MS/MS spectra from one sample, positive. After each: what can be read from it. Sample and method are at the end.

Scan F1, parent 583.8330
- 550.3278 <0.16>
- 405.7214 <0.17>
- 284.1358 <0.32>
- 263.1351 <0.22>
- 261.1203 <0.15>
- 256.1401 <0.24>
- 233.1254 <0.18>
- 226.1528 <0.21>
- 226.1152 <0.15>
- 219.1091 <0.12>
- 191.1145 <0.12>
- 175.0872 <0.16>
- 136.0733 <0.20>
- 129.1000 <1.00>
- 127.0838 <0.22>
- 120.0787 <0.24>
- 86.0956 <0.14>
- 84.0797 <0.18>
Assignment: By mass alone: 86.0956 C5H12N+. No confident formula. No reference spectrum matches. tR 247 s.

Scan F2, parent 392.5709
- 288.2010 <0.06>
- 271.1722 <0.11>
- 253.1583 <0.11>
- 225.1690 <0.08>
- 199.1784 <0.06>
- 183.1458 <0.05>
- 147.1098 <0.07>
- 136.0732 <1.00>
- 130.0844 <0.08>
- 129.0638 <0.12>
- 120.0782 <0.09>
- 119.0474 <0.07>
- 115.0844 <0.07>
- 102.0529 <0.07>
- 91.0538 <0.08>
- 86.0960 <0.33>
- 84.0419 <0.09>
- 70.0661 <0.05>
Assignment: By mass alone: 91.0538 C7H7+, 86.0960 C5H12N+. Possible markers: 86.0960 (leucine or isoleucine immonium). No confident formula. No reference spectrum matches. tR 248 s.

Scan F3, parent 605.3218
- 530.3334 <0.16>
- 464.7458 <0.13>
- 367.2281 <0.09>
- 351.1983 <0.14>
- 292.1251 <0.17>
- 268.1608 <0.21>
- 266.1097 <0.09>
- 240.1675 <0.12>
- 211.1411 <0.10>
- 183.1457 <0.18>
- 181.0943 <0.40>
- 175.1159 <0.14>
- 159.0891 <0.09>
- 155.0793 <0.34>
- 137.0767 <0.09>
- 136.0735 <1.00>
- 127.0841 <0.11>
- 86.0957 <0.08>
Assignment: By mass alone: 86.0957 C5H12N+. No confident formula. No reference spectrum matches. tR 249 s.

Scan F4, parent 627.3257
- 537.2665 <0.19> "C27H35N7O5+•"
- 521.7534 <0.21>
- 521.2525 <0.24>
- 502.2674 <0.23>
- 365.2117 <0.17> "C24H29O3+"
- 337.2176 <0.30> "C12H29N6O5+"
- 317.6628 <0.19>
- 270.1145 <0.60>
- 261.1189 <0.18> "C9H17N4O5+"
- 245.1239 <0.31> "C9H17N4O4+"
- 217.1295 <0.62> "C8H17N4O3+"
- 213.1555 <0.69>
- 187.1404 <0.36>
- 185.1612 <0.87>
- 155.0791 <0.19>
- 136.0728 <1.00>
- 110.0689 <0.26>
- 86.0948 <0.19>
Assignment: C30H43N8O7+; most likely C30H42N8O7 as [M+H]+. No structure assigned. tR 252 s.

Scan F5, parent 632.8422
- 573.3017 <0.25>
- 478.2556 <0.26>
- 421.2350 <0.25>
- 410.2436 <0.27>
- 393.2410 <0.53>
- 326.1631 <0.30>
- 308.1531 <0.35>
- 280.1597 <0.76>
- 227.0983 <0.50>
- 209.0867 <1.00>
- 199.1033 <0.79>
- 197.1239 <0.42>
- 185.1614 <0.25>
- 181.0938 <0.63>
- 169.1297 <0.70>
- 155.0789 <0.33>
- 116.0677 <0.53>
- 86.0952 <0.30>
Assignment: No confident formula. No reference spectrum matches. tR 254 s.

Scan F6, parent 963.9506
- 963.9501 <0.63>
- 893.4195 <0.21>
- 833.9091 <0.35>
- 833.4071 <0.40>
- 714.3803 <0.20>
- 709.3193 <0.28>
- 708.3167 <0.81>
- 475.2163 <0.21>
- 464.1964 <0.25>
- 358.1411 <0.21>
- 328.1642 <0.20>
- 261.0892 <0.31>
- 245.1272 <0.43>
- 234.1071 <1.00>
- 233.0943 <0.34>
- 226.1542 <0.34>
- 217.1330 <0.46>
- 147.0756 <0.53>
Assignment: By mass alone: 147.0756 C5H11N2O3+. No confident formula. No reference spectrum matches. tR 259 s.

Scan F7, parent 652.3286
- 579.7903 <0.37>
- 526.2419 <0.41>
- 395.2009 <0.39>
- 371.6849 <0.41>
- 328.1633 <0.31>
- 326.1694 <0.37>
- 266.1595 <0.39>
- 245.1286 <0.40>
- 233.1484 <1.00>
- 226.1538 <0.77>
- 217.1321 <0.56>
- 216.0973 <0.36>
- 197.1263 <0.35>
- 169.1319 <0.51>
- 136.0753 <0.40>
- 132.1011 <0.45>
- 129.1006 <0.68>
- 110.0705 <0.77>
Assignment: By mass alone: 110.0705 C5H8N3+. Possible markers: 110.0705 (histidine immonium). No confident formula. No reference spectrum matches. tR 259 s.

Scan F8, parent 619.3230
- 496.2575 <0.16> "C31H34N3O3+"
- 473.2309 <0.11>
- 461.2407 <0.13>
- 460.7397 <0.22>
- 450.2639 <0.12>
- 351.1969 <0.23> "C12H27N6O6+"
- 326.1658 <0.31>
- 318.1755 <0.12> "C12H24N5O5+"
- 248.1429 <0.11>
- 247.1397 <0.64> "C9H19N4O4+"
- 245.1243 <0.20> "C9H17N4O4+"
- 227.0988 <0.32> "C5H15N4O6+"
- 220.1484 <0.15>
- 219.1454 <1.00> "C8H19N4O3+"
- 217.1298 <0.31> "C8H17N4O3+"
- 204.1308 <0.13>
- 169.0942 <0.14>
- 120.0785 <0.70>
Assignment: Tentative composition C33H43N6O6+. tR 268 s.

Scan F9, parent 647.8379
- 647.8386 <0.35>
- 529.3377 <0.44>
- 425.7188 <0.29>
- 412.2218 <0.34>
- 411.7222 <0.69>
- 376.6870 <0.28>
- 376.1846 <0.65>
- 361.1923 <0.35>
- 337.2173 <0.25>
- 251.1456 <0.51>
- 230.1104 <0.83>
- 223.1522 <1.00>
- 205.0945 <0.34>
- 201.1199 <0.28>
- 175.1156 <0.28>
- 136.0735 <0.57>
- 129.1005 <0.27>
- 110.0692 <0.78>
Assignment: No confident formula. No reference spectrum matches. tR 273 s.

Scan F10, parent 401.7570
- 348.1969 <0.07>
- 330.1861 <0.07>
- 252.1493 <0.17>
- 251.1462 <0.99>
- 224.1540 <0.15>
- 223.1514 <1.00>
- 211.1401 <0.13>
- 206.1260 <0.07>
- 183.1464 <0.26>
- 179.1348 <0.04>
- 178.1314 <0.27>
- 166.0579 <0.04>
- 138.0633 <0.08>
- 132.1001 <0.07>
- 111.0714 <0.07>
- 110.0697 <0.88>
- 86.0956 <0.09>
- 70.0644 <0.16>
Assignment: By mass alone: 86.0956 C5H12N+, 70.0644 C4H8N+. Possible markers: 70.0644 (proline immonium). No confident formula. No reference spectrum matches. tR 274 s.

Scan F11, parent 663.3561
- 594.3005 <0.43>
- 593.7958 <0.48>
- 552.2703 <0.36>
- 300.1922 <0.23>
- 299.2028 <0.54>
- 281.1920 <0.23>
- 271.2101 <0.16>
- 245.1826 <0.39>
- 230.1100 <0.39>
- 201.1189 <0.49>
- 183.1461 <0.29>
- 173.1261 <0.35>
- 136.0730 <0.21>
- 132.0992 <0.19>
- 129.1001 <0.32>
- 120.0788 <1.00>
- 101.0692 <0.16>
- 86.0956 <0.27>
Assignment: By mass alone: 86.0956 C5H12N+. Possible markers: 86.0956 (leucine or isoleucine immonium). No confident formula. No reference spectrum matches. tR 275 s.

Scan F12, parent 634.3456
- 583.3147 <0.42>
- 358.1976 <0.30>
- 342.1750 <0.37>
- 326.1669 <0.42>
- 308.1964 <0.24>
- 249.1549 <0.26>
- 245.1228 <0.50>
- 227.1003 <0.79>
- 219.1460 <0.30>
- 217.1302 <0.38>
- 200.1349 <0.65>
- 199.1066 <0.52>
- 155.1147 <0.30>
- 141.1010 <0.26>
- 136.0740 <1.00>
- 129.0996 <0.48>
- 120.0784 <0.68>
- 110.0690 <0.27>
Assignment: No confident formula. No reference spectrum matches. tR 280 s.

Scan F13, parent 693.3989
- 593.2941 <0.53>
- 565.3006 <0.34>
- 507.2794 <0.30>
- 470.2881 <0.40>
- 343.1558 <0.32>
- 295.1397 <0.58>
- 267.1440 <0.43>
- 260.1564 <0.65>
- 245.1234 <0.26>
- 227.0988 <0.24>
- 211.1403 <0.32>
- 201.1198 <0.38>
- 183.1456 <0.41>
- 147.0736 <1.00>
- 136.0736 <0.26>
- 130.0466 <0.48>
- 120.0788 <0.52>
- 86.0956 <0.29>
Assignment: By mass alone: 86.0956 C5H12N+. Possible markers: 86.0956 (leucine or isoleucine immonium). No confident formula. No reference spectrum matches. tR 286 s.

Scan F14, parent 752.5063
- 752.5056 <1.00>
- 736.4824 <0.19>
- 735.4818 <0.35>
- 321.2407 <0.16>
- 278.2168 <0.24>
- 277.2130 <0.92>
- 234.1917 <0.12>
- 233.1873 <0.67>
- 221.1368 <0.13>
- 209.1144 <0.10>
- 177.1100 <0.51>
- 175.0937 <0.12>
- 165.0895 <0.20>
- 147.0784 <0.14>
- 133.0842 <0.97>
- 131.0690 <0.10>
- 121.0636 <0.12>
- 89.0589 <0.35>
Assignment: By mass alone: 89.0589 C4H9O2+. Possible markers: 89.0589 (polyethylene glycol unit). No confident formula. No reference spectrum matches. tR 433 s.

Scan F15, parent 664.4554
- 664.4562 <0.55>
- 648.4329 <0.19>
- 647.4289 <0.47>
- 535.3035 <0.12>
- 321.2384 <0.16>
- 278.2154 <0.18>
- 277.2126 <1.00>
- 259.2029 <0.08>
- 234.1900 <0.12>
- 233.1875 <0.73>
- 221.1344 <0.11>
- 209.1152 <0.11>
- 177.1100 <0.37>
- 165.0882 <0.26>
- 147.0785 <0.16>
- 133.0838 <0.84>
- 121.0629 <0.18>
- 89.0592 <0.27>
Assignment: Precursor loses NH3 to 647.4289. By mass alone: 89.0592 C4H9O2+. Possible markers: 89.0592 (polyethylene glycol unit). No confident formula. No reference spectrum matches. tR 433 s.

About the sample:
Source given for the study: food fermentation metagenome
MS platform: maXis
Preparation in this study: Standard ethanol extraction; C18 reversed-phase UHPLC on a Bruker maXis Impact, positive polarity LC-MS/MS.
Run details: method: C18 RP-UHPLC, positive, maXis Impact; extract: ethanol; food category: Cheese_cow_soft_bloomy; material: bloomy cheese
Project: GFOP - Food - Plate7 cheese
